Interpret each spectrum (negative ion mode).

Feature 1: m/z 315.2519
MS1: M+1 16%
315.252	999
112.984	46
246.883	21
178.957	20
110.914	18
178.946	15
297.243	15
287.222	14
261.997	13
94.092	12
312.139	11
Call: Ion formula probably C18H35O4-. Another ion of the same compound would help confirm this. Retention time: 6.2 min. Energy setting: 25.

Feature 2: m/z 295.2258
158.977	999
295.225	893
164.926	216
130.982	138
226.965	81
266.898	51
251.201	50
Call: Reads as inorganic or metal-containing ion. Confidence 0.80. The spectrum may be mixed. Retention time: 6.4 min. Energy setting: 25.

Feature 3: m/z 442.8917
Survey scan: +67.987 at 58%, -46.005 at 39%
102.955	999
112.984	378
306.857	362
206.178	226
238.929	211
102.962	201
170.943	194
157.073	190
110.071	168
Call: Reads as inorganic or metal-containing ion. Confidence 0.80. Retention time: 6.4 min. Energy setting: 25.

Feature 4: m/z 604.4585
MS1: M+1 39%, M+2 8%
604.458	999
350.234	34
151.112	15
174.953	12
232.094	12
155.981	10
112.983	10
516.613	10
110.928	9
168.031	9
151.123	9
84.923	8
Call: Unknown. Retention time: 6.5 min. Energy setting: 25.

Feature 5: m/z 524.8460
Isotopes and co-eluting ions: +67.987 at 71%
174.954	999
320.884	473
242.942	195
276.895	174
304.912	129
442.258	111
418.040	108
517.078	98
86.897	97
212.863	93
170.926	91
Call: Reads as inorganic or metal-containing ion. Confidence 0.80. Retention time: 6.8 min. Energy setting: 25.

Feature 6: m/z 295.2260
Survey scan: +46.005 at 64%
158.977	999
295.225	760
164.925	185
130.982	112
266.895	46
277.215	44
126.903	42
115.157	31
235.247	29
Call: Reads as inorganic or metal-containing ion. Confidence 0.80. Retention time: 6.8 min. Energy setting: 25.

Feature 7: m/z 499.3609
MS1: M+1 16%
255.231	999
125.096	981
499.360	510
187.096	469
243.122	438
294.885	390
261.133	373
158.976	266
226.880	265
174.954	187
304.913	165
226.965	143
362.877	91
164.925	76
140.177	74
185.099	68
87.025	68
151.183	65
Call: Candidate ion formulas, none certain: C22H52N4O6P- (52% of fragment height). Retention time: 6.9 min. Energy setting: 25.

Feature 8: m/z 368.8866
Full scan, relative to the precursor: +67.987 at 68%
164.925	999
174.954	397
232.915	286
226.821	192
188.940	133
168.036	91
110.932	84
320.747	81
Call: Reads as inorganic or metal-containing ion. Confidence 0.80. Retention time: 6.9 min. Energy setting: 25.

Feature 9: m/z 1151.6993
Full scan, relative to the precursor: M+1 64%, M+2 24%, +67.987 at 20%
290.086	999	C11H16NO8-
1151.696	447	C57H103N2O21- precursor
87.007	248
179.842	116
323.223	106	C22H29NO-•
Call: Tentatively GM3 d18:1/16:0, CCCCCCCCCCCCCC=CC(O)C(COC1OC(CO)C(OC2OC(CO)C(O)C(OC3(C(=O)O)CC(O)C(NC(C)=O)C(C(O)C(O)CO)O3)C2O)C(O)C1O)NC(=O)CCCCCCCCCCCCCCC or a related isomer (C57H104N2O21, [M-H]-). Likely class: Sphingolipids. Confidence 0.51. Retention time: 7.5 min. Energy setting: 25.
Candidates for C57H104N2O21 [M-H]-, with the chance of each: 0.40 GM3 d18:1/16:0, CCCCCCCCCCCCCC=CC(O)C(COC1OC(CO)C(OC2OC(CO)C(O)C(OC3(C(=O)O)CC(O)C(NC(C)=O)C(C(O)C(O)CO)O3)C2O)C(O)C1O)NC(=O)CCCCCCCCCCCCCCC; 0.13 GM3 d20:1/14:0, CCCCCCCCCCCCCCCC=CC(O)C(COC1OC(CO)C(OC2OC(CO)C(O)C(OC3(C(=O)O)CC(O)C(NC(C)=O)C(C(O)C(O)CO)O3)C2O)C(O)C1O)NC(=O)CCCCCCCCCCCCC; 0.10 GM3 d18:0/16:1, CCCCCCC=CCCCCCCCC(=O)NC(COC1OC(CO)C(OC2OC(CO)C(O)C(OC3(C(=O)O)CC(O)C(NC(C)=O)C(C(O)C(O)CO)O3)C2O)C(O)C1O)C(O)CCCCCCCCCCCCCCC; 0.08 GM3 d20:0/14:1, CCCCC=CCCCCCCCC(=O)NC(COC1OC(CO)C(OC2OC(CO)C(O)C(OC3(C(=O)O)CC(O)C(NC(C)=O)C(C(O)C(O)CO)O3)C2O)C(O)C1O)C(O)CCCCCCCCCCCCCCCCC; 0.29 other

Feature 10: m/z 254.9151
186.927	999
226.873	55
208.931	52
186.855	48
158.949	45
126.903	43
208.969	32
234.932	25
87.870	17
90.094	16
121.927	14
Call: Reads as inorganic or metal-containing ion. Confidence 0.80. The spectrum may be mixed. Retention time: 7.5 min. Energy setting: 25.

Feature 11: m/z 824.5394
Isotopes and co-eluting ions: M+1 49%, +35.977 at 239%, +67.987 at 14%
279.231	999	C18H31O2-
277.215	832	C18H29O2-
764.527	625
231.300	167
367.623	150
199.504	143
280.570	122
259.652	116
Call: C45H79NO10P-; most likely C44H78NO8P as [M+HCOO]-. No structure assigned. Likely class: Glycerophospholipids. Confidence 1.00. Retention time: 7.8 min. Energy setting: 25.

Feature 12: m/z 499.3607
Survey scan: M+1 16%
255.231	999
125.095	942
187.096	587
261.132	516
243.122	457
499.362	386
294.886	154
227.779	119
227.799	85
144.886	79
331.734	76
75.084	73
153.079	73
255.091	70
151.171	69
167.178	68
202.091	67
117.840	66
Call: Candidate ion formulas, none certain: C22H52N4O6P- (64% of fragment height). Retention time: 8.1 min. Energy setting: 25.

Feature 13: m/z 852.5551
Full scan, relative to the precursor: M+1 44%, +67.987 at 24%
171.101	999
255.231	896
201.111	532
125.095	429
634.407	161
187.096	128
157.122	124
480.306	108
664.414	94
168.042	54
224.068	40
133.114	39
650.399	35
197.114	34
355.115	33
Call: A weak lead: PC 38:6, C46H80NO8P, [M+HCOO]-. The selected precursor is its M+2 isotope peak. Confidence 0.67. Retention time: 8.1 min. Energy setting: 25.

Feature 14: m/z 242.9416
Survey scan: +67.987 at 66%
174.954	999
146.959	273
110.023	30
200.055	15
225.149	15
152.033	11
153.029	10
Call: Reads as inorganic or metal-containing ion. Confidence 0.80. Retention time: 8.1 min. Energy setting: 25.

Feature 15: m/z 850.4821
279.231	999
303.231	437	C20H31O2-
790.535	384
528.305	41
804.475	35
259.241	32
168.042	29
224.067	25
329.245	23
253.215	19
504.308	18
391.223	17
255.231	17
137.829	14
384.370	13
444.094	13
736.896	12
319.089	12
Call: Ion formula probably C43H72F3NO10P-. Another ion of the same compound would help confirm this. Confidence 0.88. The spectrum may be mixed. Retention time: 8.1 min. Energy setting: 25.

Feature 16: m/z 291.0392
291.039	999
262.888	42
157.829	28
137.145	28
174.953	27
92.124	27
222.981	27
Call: Reads as inorganic or metal-containing ion. Confidence 0.65. Retention time: 8.4 min. Energy setting: 25.

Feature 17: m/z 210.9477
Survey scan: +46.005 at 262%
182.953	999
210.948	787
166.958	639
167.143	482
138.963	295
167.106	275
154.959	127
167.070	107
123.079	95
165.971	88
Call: Reads as inorganic or metal-containing ion. Confidence 0.80. Retention time: 8.7 min. Energy setting: 25.

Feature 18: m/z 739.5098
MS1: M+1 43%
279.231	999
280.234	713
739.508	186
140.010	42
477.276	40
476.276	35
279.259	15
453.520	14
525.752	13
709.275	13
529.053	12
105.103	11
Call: Likely the lipid PE 36:4 (C41H74NO8P, [M-H]-). The selected precursor is its M+1 isotope peak. Confidence 0.87. Retention time: 8.7 min. Energy setting: 25.

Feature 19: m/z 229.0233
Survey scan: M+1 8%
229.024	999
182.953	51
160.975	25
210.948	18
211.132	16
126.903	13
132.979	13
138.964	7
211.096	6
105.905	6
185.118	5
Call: Reads as inorganic or metal-containing ion. Confidence 0.80. Retention time: 8.9 min. Energy setting: 25.

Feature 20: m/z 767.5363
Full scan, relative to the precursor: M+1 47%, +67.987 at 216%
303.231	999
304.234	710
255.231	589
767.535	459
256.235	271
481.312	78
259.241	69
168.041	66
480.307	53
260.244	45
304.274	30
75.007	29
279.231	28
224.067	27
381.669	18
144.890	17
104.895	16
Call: Ion formula probably C43H77NO8P-. The selected precursor is its M+1 isotope peak. Confidence 0.73. Retention time: 9.1 min. Energy setting: 25.

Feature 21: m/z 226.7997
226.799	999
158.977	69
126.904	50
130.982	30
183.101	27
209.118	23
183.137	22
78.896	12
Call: Reads as inorganic or metal-containing ion. Confidence 0.80. Retention time: 9.1 min. Energy setting: 25.

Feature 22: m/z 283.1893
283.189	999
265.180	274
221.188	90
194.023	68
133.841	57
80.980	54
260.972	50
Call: Composition C16H27O4-; not identified further. A better scan would help confirm this. Retention time: 9.1 min. Energy setting: 25.

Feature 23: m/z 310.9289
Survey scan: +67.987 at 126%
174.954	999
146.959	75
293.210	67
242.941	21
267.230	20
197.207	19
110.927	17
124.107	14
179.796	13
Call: Reads as inorganic or metal-containing ion. Confidence 0.80. Retention time: 9.7 min. Energy setting: 25.

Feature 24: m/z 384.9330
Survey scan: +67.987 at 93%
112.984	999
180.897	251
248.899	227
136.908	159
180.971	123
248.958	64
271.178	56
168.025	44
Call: Reads as inorganic or metal-containing ion. Confidence 0.80. Retention time: 9.7 min. Energy setting: 25.

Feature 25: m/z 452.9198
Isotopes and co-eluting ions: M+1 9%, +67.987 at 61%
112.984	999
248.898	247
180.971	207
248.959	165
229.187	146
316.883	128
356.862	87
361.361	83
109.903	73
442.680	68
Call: Reads as inorganic or metal-containing ion. Confidence 0.80. Retention time: 9.7 min. Energy setting: 25.

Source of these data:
Organism: Mus musculus
Acquired on: Thermo Q Exactive Plus Orbitrap
Method: negative mode, reversed phase C18
Time: 16 weeks
Genotype: wild type
Material: liver
Treatment: normal diet
Run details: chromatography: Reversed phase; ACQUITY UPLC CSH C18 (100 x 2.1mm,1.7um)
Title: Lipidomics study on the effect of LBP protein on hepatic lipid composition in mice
